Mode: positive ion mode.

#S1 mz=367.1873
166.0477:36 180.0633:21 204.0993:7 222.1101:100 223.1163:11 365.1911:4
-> Tentative composition C18H27N2O6+. This scan alone may not settle the call. Confidence 0.67. tR 4.0 min.

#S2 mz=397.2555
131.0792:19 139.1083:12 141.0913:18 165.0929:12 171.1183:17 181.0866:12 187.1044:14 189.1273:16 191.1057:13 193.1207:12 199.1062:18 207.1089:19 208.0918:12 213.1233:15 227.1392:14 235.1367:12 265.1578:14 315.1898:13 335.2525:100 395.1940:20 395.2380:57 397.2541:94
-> Low-mass fragments fit 141.0913 C8H13O2+. No confident formula. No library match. tR 4.1 min.

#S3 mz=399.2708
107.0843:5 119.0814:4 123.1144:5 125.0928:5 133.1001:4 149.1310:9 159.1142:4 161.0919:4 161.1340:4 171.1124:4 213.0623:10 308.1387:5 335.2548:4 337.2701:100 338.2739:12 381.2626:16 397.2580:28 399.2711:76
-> Ion C20H40NaO6+, likely [M+Na]+ of C20H40O6; structure open. Confidence 0.76. tR 4.0 min.
Candidates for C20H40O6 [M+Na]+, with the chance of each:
- 3,6,8,11-Tetrahydroxy-16,17-dimethyloctadecanoic acid, CC(C)C(C)CCCCC(O)CCC(O)CC(O)CCC(O)CC(=O)O (0.05)
- not listed (0.95)

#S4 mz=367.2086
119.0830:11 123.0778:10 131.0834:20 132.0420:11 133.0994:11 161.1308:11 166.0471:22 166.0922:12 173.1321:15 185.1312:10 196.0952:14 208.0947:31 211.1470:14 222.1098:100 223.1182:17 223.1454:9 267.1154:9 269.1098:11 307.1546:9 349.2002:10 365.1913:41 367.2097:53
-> Tentative composition C18H32NaO6+. Class: Fatty Acyls. Confidence 0.61. tR 3.9 min.

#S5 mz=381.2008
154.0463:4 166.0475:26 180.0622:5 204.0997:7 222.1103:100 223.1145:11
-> Ranked ion formulas (unconfirmed): C19H29N2O6+ (82% of fragment height). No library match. tR 4.2 min.

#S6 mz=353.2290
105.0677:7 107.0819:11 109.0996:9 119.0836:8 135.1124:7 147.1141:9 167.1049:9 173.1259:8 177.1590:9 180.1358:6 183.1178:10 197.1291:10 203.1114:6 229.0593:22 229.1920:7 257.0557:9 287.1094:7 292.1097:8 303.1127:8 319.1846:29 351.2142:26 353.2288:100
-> Low-mass fragments fit 135.1124 C5H15N2O2+. No confident formula. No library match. tR 4.4 min.

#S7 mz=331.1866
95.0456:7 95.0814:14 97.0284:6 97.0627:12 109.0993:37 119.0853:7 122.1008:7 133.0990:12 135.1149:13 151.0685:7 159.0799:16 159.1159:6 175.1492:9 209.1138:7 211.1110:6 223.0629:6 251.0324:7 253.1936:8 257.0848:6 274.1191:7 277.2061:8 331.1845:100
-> Low-mass fragments fit 159.1159 C12H15+, 119.0853 C9H11+, 97.0284 C5H5O2+. No confident formula. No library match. tR 5.5 min.

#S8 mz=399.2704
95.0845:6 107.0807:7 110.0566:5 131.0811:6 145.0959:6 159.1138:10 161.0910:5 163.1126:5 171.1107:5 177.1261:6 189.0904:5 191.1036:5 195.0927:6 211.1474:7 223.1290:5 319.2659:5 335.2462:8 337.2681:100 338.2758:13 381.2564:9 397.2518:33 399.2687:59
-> Low-mass fragments fit 131.0811 C5H11N2O2+, 107.0807 C3H11N2O2+. No confident formula. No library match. tR 4.0 min.

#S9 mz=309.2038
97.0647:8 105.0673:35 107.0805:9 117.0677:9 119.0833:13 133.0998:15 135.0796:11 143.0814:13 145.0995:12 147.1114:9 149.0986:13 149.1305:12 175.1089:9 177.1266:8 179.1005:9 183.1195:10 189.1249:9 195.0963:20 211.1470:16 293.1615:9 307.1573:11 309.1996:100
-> Low-mass fragments fit 97.0647 C6H9O+. No confident formula. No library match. tR 3.8 min.

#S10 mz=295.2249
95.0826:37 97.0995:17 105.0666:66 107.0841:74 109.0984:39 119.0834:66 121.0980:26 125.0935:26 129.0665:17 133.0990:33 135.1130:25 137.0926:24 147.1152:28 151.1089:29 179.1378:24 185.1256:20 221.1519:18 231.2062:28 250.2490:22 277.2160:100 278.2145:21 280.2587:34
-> Tentative composition C18H31O3+. Some main peaks are unassigned, so the spectrum may be mixed. tR 5.4 min.

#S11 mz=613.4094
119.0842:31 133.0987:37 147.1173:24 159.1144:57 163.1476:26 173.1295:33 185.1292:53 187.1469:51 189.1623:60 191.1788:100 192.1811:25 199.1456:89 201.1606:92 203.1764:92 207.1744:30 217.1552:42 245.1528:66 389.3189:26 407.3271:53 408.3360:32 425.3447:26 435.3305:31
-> Composition C37H57O7+; not identified further. This scan alone may not settle the call. Some main peaks are unassigned, so the spectrum may be mixed. tR 5.4 min.

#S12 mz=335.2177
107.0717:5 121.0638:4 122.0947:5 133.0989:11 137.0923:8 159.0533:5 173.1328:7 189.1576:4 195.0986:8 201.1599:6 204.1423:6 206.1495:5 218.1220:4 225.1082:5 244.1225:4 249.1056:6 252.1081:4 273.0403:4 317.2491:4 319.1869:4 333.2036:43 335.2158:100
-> No confident formula. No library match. tR 5.3 min.

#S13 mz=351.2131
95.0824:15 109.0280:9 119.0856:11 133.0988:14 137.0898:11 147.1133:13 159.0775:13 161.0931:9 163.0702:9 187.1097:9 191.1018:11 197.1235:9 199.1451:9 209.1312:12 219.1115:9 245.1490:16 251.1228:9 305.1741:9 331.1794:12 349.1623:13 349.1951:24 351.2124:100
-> Tentative composition C18H32NaO5+. The call may need more than this one scan. tR 4.2 min.

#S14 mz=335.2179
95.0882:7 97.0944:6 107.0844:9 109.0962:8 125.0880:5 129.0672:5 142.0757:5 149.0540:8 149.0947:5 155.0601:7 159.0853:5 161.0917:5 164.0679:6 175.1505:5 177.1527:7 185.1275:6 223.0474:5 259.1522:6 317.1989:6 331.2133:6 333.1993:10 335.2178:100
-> Tentative composition C18H32NaO4+. This scan alone may not settle the call. tR 5.4 min.

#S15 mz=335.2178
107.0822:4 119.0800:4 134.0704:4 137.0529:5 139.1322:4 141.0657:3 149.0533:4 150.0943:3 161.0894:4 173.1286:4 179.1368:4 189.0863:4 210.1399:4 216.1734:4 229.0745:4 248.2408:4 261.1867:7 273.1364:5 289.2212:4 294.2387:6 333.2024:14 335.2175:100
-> Tentative composition C18H32NaO4+. This scan alone may not settle the call. tR 5.6 min.

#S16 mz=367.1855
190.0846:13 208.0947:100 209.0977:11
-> Tentative composition C18H27N2O6+. This scan alone may not settle the call. Confidence 0.81. tR 3.9 min.

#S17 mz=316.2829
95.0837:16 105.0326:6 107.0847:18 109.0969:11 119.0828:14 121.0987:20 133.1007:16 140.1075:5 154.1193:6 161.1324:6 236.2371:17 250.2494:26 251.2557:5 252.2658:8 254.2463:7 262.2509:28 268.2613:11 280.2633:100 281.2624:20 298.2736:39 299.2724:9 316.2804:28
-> Neutral losses: H2O to 298.2736, 3 H2O to 262.2509. Ion C18H38NO3+, likely [M+H]+ of C18H37NO3; structure open. Confidence 0.79. tR 5.3 min.

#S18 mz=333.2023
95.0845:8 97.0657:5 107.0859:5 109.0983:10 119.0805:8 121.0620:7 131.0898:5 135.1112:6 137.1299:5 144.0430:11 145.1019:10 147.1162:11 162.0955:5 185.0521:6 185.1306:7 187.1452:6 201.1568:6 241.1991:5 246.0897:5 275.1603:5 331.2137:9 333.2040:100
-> Neutral losses: C6H10O4 to 187.1452. Tentative composition C18H30NaO4+. This scan alone may not settle the call. tR 5.3 min.

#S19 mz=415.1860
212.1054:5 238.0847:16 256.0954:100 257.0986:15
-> Tentative composition C22H27N2O6+. Confidence 0.68. tR 4.3 min.

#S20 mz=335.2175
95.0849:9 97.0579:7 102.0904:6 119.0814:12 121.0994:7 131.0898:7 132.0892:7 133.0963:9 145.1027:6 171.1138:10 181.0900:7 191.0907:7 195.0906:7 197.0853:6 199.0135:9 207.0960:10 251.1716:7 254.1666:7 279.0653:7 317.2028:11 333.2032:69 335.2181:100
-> Tentative composition C18H32NaO4+. This scan alone may not settle the call. tR 5.3 min.

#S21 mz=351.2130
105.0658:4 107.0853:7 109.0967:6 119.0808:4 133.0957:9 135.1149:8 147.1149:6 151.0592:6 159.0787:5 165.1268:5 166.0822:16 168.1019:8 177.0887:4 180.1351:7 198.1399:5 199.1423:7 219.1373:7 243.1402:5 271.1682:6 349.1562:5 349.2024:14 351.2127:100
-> Low-mass fragments fit 119.0808 C4H11N2O2+, 107.0853 C8H11+, 105.0658 C3H9N2O2+. No confident formula. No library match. tR 4.2 min.

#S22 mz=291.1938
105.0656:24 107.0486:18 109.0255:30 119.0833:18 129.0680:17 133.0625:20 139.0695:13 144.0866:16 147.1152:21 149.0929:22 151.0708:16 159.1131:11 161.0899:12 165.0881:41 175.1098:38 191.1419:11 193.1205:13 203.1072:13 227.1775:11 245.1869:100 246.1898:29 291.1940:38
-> Neutral losses: CH2O2 + H2O to 227.1775. Tentative composition C18H27O3+. This scan alone may not settle the call. Some main peaks are unassigned, so the spectrum may be mixed. tR 5.5 min.

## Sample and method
Sample origin: Atta texana
Acquired on: maXis
Method: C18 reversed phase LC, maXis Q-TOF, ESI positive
Extract: dichloromethane-methanol (2:1)
Material: fungus garden
Setting: fungus garden layer A
Project: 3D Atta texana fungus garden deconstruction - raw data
Tags: Atta texana, Fungus-growing Atta texana
